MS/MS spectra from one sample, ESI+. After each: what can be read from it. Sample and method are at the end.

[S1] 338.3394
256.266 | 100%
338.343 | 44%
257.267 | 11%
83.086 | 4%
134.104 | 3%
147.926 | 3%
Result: Likely N-cyclohexylhexadecanamide, CCCCCCCCCCCCCCCC(=O)NC1CCCCC1 or a close isomer (C22H43NO, [M+H]+). Class: Fatty Acyls. (p = 0.74). tR 310 s.
Ranked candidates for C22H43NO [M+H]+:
N-cyclohexylhexadecanamide, CCCCCCCCCCCCCCCC(=O)NC1CCCCC1: 0.74
other: 0.26
Peak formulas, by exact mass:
338.343 precursor
256.266 C16H34NO+ (loss of C6H10)
83.086 C6H11+

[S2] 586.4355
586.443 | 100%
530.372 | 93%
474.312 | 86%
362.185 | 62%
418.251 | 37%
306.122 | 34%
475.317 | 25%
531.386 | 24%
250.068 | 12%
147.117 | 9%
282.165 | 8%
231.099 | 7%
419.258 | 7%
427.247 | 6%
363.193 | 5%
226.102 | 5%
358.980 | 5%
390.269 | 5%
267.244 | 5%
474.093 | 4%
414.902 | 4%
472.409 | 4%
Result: Ion C36H61NO3P+, likely [M+H]+ of C36H60NO3P; structure open. Class: Benzene and substituted derivatives. (p = 0.81). tR 380 s.
Ranked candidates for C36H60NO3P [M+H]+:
CCCCN(CCCC)P(=O)(Oc1ccc(C(C)(C)C)cc1C(C)(C)C)Oc1ccc(C(C)(C)C)cc1C(C)(C)C (in silico): 0.11
CC(C)(C)c1cc(C(C)(C)C)c(OP(N)(=O)Oc2c(C(C)(C)C)cc(C(C)(C)C)cc2C(C)(C)C)c(C(C)(C)C)c1 (in silico): 0.03
other: 0.86
Peak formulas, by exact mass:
586.443 precursor
530.372 C32H53NO3P+ (loss of C4H8)
474.312 C28H45NO3P+ (loss of C8H16)
418.251 C24H37NO3P+ (loss of C12H24)
362.185 C20H29NO3P+
306.122 C16H21NO3P+
147.117 C11H15+

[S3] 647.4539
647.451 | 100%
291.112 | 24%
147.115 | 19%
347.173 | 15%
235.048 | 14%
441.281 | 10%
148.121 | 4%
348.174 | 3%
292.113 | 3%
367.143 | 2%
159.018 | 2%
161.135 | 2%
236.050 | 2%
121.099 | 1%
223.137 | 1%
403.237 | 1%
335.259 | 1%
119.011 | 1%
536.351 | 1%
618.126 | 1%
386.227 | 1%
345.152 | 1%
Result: [M+H]+ of C42H63O3P; best candidate, uncertain: Irgafos 168, CC(C)(C)c1ccc(OP(Oc2ccc(C(C)(C)C)cc2C(C)(C)C)Oc2ccc(C(C)(C)C)cc2C(C)(C)C)c(C(C)(C)C)c1. tR 365 s.

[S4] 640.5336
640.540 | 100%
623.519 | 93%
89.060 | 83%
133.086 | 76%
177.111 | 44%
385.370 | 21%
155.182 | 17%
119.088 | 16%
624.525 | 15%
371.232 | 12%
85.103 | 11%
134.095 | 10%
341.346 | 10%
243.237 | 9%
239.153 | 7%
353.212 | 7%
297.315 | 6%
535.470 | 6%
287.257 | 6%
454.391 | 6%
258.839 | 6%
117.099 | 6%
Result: Ion C34H74NO9+, likely [M+NH4]+ of C34H70O9; structure open. (p = 0.75). tR 320 s.
Ranked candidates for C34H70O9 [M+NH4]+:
CCCCCCCCCCCCCCCCCCOCCOCCOCCOCCOCCOCCOCCOCCO: 0.38
other: 0.62
Peak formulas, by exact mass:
640.540 precursor
371.232 C16H35O9+
297.315 C20H41O+
287.257 C17H35O3+
85.103 C6H13+

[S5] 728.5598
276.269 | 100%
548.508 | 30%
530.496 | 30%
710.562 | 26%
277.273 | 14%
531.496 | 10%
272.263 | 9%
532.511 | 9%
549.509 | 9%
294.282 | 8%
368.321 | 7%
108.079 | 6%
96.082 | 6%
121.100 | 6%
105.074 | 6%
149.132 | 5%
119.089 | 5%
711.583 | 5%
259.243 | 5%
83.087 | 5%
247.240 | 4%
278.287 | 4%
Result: Probably HexCer 35:2;O3, C41H77NO9, as [M+H]+. (p = 0.75). tR 330 s.
Peak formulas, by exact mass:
710.562 C41H76NO8+ (loss of H2O)
548.508 C35H66NO3+ (loss of C6H12O6)
532.511 C35H66NO2+ (loss of C6H12O7)
530.496 C35H64NO2+ (loss of C6H14O7)
294.282 C19H36NO+
278.287 C19H36N+
276.269 C19H34N+
259.243 C19H31+
247.240 C18H31+
149.132 C11H17+
121.100 C9H13+
108.079 C7H10N+
96.082 C6H10N+
83.087 C6H11+

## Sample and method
MS platform: Maxis II HD Bruker q-TOF
Study design: A spectral library of natural product standards from the NIH NGC collection, analysed by untargeted LC-MS/MS in positive ionization mode. Each run is a pooled well of pure compounds from a 96-well plate, so there are no experimental groups to compare.
Sample: run type: standard; material: (3S,4R)-4-(hydroxymethyl)-3-[(1S)-1-hydroxy-5-methylhexyl]oxolan-2-one
Study: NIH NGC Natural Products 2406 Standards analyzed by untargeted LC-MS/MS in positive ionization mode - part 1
